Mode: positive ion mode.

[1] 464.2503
strong (>30%): 93.070 [C7H9+] 97.029 [C5H5O2+] 115.039 [C5H7O3+] 133.050 [C5H9O4+] 135.117 [C10H15+]
medium (5-30%): 57.034 [C3H5O+] 69.034 [C4H5O+] 79.055 [C6H7+] 85.029 [C4H5O2+] 87.044 [C4H7O2+] 107.086 [C8H11+] 127.040 [C6H7O3+] 145.049 [C6H9O4+] 150.077 [C5H12NO4+] 177.128 [C12H17O+] 241.072 [C11H13O6+]
weak (<5%): 73.029 [C3H5O2+] 91.055 [C7H7+] 147.117 [C11H15+] 267.158 277.093 [C11H17O8+] 295.103
Tentatively CC1(C)C2C=C(COC3OC(COC4OCC(O)(CO)C4O)C(O)C(O)C3O)CC1C2 or a related isomer (C21H34O10, [M+NH4]+). Class: Prenol lipids. Observed at 5.3 min.
Candidates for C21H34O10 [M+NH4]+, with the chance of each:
  CC1(C)C2CC=C(COC3OC(COC4OCC(O)(CO)C4O)C(O)C(O)C3O)C1C2 (0.07)
  CC1(C)C2CC=C(COC3OC(COC4OC(CO)C(O)C4O)C(O)C(O)C3O)C1C2 (0.06)
  CC1(C)C2C=C(COC3OC(COC4OCC(O)(CO)C4O)C(O)C(O)C3O)CC1C2 (0.06)
  CC1(C)C2CC=C(COC3OC(COC4OCC(O)C(O)C4O)C(O)C(O)C3O)C1C2 (0.05)
  other (0.76)

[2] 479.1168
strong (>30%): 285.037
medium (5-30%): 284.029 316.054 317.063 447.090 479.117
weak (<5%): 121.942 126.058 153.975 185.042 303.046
Best ion formula, uncertain: C22H23O12+. This scan alone may not settle the call. Observed at 5.1 min.

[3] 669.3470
strong (>30%): 363.090 [C12H20NaO11+] 365.105 [C12H22NaO11+] 669.345 [C32H54NaO13+ precursor]
weak (<5%): 60.958 152.153 179.946 220.171 273.808 305.236
Best ion formula, uncertain: C32H54NaO13+. Class: Prenol lipids. Observed at 5.6 min.

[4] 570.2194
strong (>30%): 107.049 [C7H7O+]
medium (5-30%): 85.029 [C4H5O2+] 91.055 [C7H7+] 127.039 [C6H7O3+] 145.050 [C6H9O4+]
weak (<5%): 69.034 97.029 [C5H5O2+] 109.029 163.060
Tentatively O=C(OCc1ccccc1)c1ccccc1OC1OC(COC2OC(CO)C(O)C(O)C2O)C(O)C(O)C1O or a related isomer (C26H32O13, [M+NH4]+). Observed at 5.2 min.
Candidates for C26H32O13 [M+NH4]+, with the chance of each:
  O=C(OCc1ccccc1)c1ccccc1OC1OC(COC2OC(CO)C(O)C(O)C2O)C(O)C(O)C1O (0.18)
  other (0.82)

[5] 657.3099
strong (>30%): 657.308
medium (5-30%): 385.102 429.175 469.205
The ion is C32H49O14+. This scan alone may not settle the call. Observed at 5.8 min.

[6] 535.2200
strong (>30%): 120.081 [C8H10N+] 342.144 [C18H20N3O4+] 388.149 535.220 [C28H31N4O7+ precursor]
medium (5-30%): 159.900 187.144 [C9H19N2O2+] 192.961 314.151 360.157 [C18H22N3O5+] 371.127 468.266 501.463 507.223 [C27H31N4O6+ (CO lost)]
Best ion formula, uncertain: C28H31N4O7+. Observed at 5.1 min.

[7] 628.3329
strong (>30%): 85.065 [C5H9O+] 127.039 [C6H7O3+] 247.117 [C11H19O6+] 285.185 [C19H25O2+]
medium (5-30%): 57.071 [C4H9+] 69.034 [C4H5O+] 145.050 [C6H9O4+] 211.097 [C11H15O4+] 229.107 [C11H17O5+] 267.174 [C19H23O+] 283.169 [C19H23O2+] 329.174 [C20H25O4+] 347.185 [C20H27O5+]
weak (<5%): 85.029 97.029 [C5H5O2+] 99.044 109.029 169.086 [C9H13O3+] 239.179 293.153 301.180 311.165
Tentatively 3',4'-Didesulfo-4-carboxyatractyloside, C=C1C2CCC3C4(C)CC(OC5OC(CO)C(O)C(O)C5OC(=O)CC(C)C)CC(C(=O)O)(C(=O)O)C4CCC3(C2)C1O or a related isomer (C31H46O12, [M+NH4]+). Class: Prenol lipids. Observed at 5.7 min.
Candidates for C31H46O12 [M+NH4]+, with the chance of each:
  3',4'-Didesulfo-4-carboxyatractyloside, C=C1C2CCC3C4(C)CC(OC5OC(CO)C(O)C(O)C5OC(=O)CC(C)C)CC(C(=O)O)(C(=O)O)C4CCC3(C2)C1O (0.52)
  other (0.48)

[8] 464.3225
strong (>30%): 135.117 [C10H15+]
medium (5-30%): 66.079 73.029 [C3H5O2+] 81.070 [C6H9+] 85.029 [C4H5O2+] 93.070 [C7H9+] 97.029 [C5H5O2+] 107.086 [C8H11+] 115.039 [C5H7O3+] 119.086 [C9H11+] 123.116 [C9H15+] 127.112 [C8H15O+] 133.101 [C10H13+] 147.117 [C11H15+] 153.127 [C10H17O+] 203.179 [C15H23+] 221.190 [C15H25O+] 267.872 337.328 337.363 362.006
Ion C23H46NO8+, likely [M+NH4]+ of C23H42O8; structure open. Observed at 5.1 min.

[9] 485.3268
strong (>30%): 187.148 [C14H19+] 201.163 [C15H21+] 217.159 [C15H21O+] 317.085 403.300 [C29H39O+ (CH6O4 lost)] 421.311 [C29H41O2+ (CH2O2 + H2O lost)] 439.320 [C29H43O3+ (CH2O2 lost)] 449.304 [C30H41O3+ (2 H2O lost)] 467.315 [C30H43O4+ (H2O lost)] 485.326 [C30H45O5+ precursor]
medium (5-30%): 107.086 [C8H11+] 119.086 [C9H11+] 145.101 [C11H13+] 173.133 [C13H17+] 175.148 [C13H19+] 185.133 [C14H17+] 199.148 [C15H19+] 203.144 [C14H19O+] 247.169 [C16H23O2+] 249.148 [C15H21O3+] 419.295 [C29H39O2+ (CH6O3 lost)] 431.295 [C30H39O2+ (3 H2O lost)]
The ion is C30H45O5+. Observed at 5.6 min.

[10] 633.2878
strong (>30%): 287.110 [C11H20NaO7+] 589.298 [C30H46NaO10+ (CO2 lost)]
medium (5-30%): 571.289 [C30H44NaO9+ (CH2O3 lost)] 633.287 [C31H46NaO12+ precursor]
weak (<5%): 85.065 125.827 177.056 185.043 207.067 269.100 [C11H18NaO6+] 284.833 501.803 615.768
Tentatively 3',4'-Didesulfo-4-carboxyatractyloside, C=C1C2CCC3C4(C)CC(OC5OC(CO)C(O)C(O)C5OC(=O)CC(C)C)CC(C(=O)O)(C(=O)O)C4CCC3(C2)C1O or a related isomer (C31H46O12, [M+Na]+). Observed at 5.4 min.
Candidates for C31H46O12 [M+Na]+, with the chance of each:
  3',4'-Didesulfo-4-carboxyatractyloside, C=C1C2CCC3C4(C)CC(OC5OC(CO)C(O)C(O)C5OC(=O)CC(C)C)CC(C(=O)O)(C(=O)O)C4CCC3(C2)C1O (0.39)
  other (0.61)

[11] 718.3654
strong (>30%): 85.029 [C4H5O2+] 105.019 [C3H5O4+] 127.039 [C6H7O3+] 145.050 [C6H9O4+] 231.050 [C9H11O7+] 255.211 [C19H27+] 273.221 [C19H29O+]
medium (5-30%): 95.086 [C7H11+] 97.029 [C5H5O2+] 105.071 [C8H9+] 109.029 [C6H5O2+] 109.101 [C8H13+] 131.086 [C10H11+] 145.102 [C11H13+] 147.117 [C11H15+] 159.029 [C6H7O5+] 161.133 [C12H17+] 165.091 [C10H13O2+] 213.039 [C9H9O6+] 213.164 [C16H21+] 227.179 [C17H23+] 249.061 [C9H13O8+]
Best ion formula, uncertain: C34H56NO15+. Observed at 5.3 min.

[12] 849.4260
strong (>30%): 347.094 [C12H20NaO10+] 849.423 [C42H66NaO16+ precursor]
medium (5-30%): 525.318 [C30H46NaO6+]
weak (<5%): 79.013 737.355
Best ion formula, uncertain: C42H66NaO16+. Observed at 5.3 min.
Candidates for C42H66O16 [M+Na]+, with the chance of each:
  CC1(C)CCC2(C(=O)OC3OC(COC4OC(CO)C(O)C(O)C4O)C(O)C(O)C3O)CCC3(C)C(=CCC4C5(C)CCC(O)C(C)(C(=O)O)C5CCC43C)C2C1O (0.30)
  C=C(C(=O)O)C1CCC2(C)C(CC=C3C4CC(C)(C)CCC4(C(=O)OC4OC(COC5OC(CO)C(O)C(O)C5O)C(O)C(O)C4O)C(O)CC32C)C1(C)CCCO (0.09)
  other (0.61)

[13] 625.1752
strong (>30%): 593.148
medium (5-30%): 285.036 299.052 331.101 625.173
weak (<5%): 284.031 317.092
The ion is C28H33O16+. This scan alone may not settle the call. Observed at 5.2 min.

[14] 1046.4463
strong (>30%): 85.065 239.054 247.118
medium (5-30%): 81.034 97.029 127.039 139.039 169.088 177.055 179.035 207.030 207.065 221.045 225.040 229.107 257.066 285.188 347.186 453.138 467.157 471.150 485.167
Small ions: 139.039 C7H7O3+, 127.039 C6H7O3+, 97.029 C5H5O2+, 85.065 C5H9O+, 81.034 C5H5O+. Observed at 5.1 min.

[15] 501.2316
strong (>30%): 177.054 [C10H9O3+] 501.230 [C22H38NaO11+ precursor]
medium (5-30%): 333.079 [C11H18NaO10+] 335.096 363.090 [C12H20NaO11+]
weak (<5%): 65.925 85.029 [C4H5O2+] 86.054 143.890 145.028 [C9H5O2+] 151.870 223.879 275.251 321.096 337.384 365.104 447.514
Best ion formula, uncertain: C22H38NaO11+. This scan alone may not settle the call. Observed at 5.1 min.

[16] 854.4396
strong (>30%): 193.122 [C12H17O2+] 211.133 [C12H19O3+] 267.159 [C15H23O4+] 285.169 [C15H25O5+] 495.295 [C27H43O8+]
medium (5-30%): 81.034 [C5H5O+] 83.086 [C6H11+] 95.050 [C6H7O+] 111.081 [C7H11O+] 157.101 [C12H13+] 175.112 [C12H15O+] 459.274 [C27H39O6+] 477.284 [C27H41O7+]
weak (<5%): 85.029 119.086 133.101 147.117 [C11H15+] 149.096 163.060 165.128 167.156 295.901
Best ion formula, uncertain: C39H68NO19+. Observed at 5.5 min.

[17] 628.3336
strong (>30%): 85.065 [C5H9O+] 127.039 [C6H7O3+] 247.117 [C11H19O6+]
medium (5-30%): 57.071 [C4H9+] 69.034 [C4H5O+] 145.049 [C6H9O4+] 211.096 [C11H15O4+] 229.107 [C11H17O5+] 267.174 [C19H23O+] 283.169 [C19H23O2+] 285.185 [C19H25O2+] 329.174 [C20H25O4+] 347.185 [C20H27O5+]
weak (<5%): 85.029 97.029 [C5H5O2+] 99.044 103.076 109.029 169.086 [C9H13O3+] 237.164 301.180 311.164
Tentatively 3',4'-Didesulfo-4-carboxyatractyloside, C=C1C2CCC3C4(C)CC(OC5OC(CO)C(O)C(O)C5OC(=O)CC(C)C)CC(C(=O)O)(C(=O)O)C4CCC3(C2)C1O or a related isomer (C31H46O12, [M+NH4]+). Observed at 5.3 min.
Candidates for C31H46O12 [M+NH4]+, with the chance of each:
  3',4'-Didesulfo-4-carboxyatractyloside, C=C1C2CCC3C4(C)CC(OC5OC(CO)C(O)C(O)C5OC(=O)CC(C)C)CC(C(=O)O)(C(=O)O)C4CCC3(C2)C1O (0.52)
  other (0.48)

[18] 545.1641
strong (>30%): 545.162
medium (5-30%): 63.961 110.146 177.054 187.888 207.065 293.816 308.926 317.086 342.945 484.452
The ion is C25H30NaO12+. This scan alone may not settle the call. Observed at 5.4 min.

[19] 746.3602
strong (>30%): 85.029 [C4H5O2+] 105.018 [C3H5O4+] 127.039 [C6H7O3+] 231.049 [C9H11O7+] 255.210 [C19H27+] 301.216 [C20H29O2+]
medium (5-30%): 87.008 [C3H3O3+] 97.029 [C5H5O2+] 109.029 [C6H5O2+] 109.102 [C8H13+] 119.086 [C9H11+] 121.102 [C9H13+] 145.049 [C6H9O4+] 145.101 [C11H13+] 159.029 [C6H7O5+] 193.122 [C12H17O2+] 213.039 [C9H9O6+] 227.179 [C17H23+] 249.060 [C9H13O8+] 283.205 [C20H27O+]
weak (<5%): 107.086 [C8H11+] 147.117 [C11H15+]
Ion C35H56NO16+, likely [M+NH4]+ of C35H52O16; structure open. Class: Prenol lipids. This scan alone may not settle the call. Observed at 5.4 min.

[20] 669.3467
strong (>30%): 363.090 [C12H20NaO11+] 365.105 [C12H22NaO11+] 669.345 [C32H54NaO13+ precursor]
medium (5-30%): 177.055 [C10H9O3+]
weak (<5%): 87.933 97.924 127.062 305.084 476.120
Best ion formula, uncertain: C32H54NaO13+. Class: Prenol lipids. Observed at 5.2 min.

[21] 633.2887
strong (>30%): 287.110 [C11H20NaO7+] 589.298 [C30H46NaO10+ (CO2 lost)]
medium (5-30%): 177.054 [C10H9O3+] 571.289 [C30H44NaO9+ (CH2O3 lost)] 633.285 [C31H46NaO12+ precursor]
weak (<5%): 51.016 76.948 77.893 164.890 193.864 216.844 269.099 [C11H18NaO6+] 369.164 454.031 549.715
Tentatively 3',4'-Didesulfo-4-carboxyatractyloside, C=C1C2CCC3C4(C)CC(OC5OC(CO)C(O)C(O)C5OC(=O)CC(C)C)CC(C(=O)O)(C(=O)O)C4CCC3(C2)C1O or a related isomer (C31H46O12, [M+Na]+). Observed at 5.7 min.
Candidates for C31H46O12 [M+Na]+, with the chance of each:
  3',4'-Didesulfo-4-carboxyatractyloside, C=C1C2CCC3C4(C)CC(OC5OC(CO)C(O)C(O)C5OC(=O)CC(C)C)CC(C(=O)O)(C(=O)O)C4CCC3(C2)C1O (0.39)
  other (0.61)

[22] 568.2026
strong (>30%): 105.034 [C7H5O+] 249.076 [C13H13O5+] 267.086 [C13H15O6+]
medium (5-30%): 85.029 [C4H5O2+] 97.029 [C5H5O2+] 109.029 [C6H5O2+] 123.044 [C7H7O2+] 127.039 [C6H7O3+] 145.050 [C6H9O4+] 265.933 267.108 [C10H19O8+] 337.379 435.689 468.979
Tentatively O=C(OCC1OC(OC2OC(COC(=O)c3ccccc3)C(O)C(O)C2O)C(O)C(O)C1O)c1ccccc1 or a related isomer (C26H30O13, [M+NH4]+). Class: Organooxygen compounds. Observed at 5.4 min.
Candidates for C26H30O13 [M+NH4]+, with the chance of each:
  O=C(OCC1OC(OC2OC(COC(=O)c3ccccc3)C(O)C(O)C2O)C(O)C(O)C1O)c1ccccc1 (0.33)
  O=C(OCC1OC(OCC2OC(OC(=O)c3ccccc3)C(O)C(O)C2O)C(O)C(O)C1O)c1ccccc1 (0.27)
  O=C(OCC1OC(OC2(CO)OC(COC(=O)c3ccccc3)C(O)C2O)C(O)C(O)C1O)c1ccccc1 (0.04)
  other (0.36)

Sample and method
Organism: Pentas
MS platform: Orbitrap Fusion
Study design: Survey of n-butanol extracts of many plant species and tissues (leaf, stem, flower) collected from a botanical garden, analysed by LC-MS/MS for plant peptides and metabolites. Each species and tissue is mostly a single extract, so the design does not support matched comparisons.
Material: leaf
Setting: botanical garden, adult live plants
Dataset: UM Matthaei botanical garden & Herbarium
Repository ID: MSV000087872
